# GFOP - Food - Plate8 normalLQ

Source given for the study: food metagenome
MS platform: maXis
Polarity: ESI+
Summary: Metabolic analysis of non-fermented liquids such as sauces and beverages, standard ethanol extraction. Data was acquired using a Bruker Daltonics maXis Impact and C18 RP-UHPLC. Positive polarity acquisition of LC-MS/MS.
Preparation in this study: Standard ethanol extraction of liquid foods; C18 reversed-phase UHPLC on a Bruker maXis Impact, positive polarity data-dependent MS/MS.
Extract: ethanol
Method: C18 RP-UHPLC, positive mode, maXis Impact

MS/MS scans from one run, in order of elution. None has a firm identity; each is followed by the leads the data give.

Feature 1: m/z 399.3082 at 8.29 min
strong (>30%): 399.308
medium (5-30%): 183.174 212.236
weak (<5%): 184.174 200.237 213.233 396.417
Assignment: Ion formula probably C21H44NaO5+. This ion alone may not settle the call.

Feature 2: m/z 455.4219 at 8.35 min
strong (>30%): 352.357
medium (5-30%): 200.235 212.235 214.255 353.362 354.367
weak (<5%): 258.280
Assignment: Ion formula probably C27H55N2O3+. (p = 0.79).
Peak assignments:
  m/z 200.235 C13H30N+
  m/z 212.235 C14H30N+
  m/z 352.357 C23H46NO+ (C4H9NO2 lost)
Possible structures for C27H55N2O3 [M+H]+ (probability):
  carboxymethyl-[3-(icosanoylamino)propyl]-dimethylazanium, CCCCCCCCCCCCCCCCCCCC(=O)NCCC[N+](C)(C)CC(=O)O, p=0.30
  something else, p=0.70

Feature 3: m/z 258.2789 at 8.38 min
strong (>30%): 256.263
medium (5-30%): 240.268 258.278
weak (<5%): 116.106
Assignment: Ion formula probably C16H36NO+.
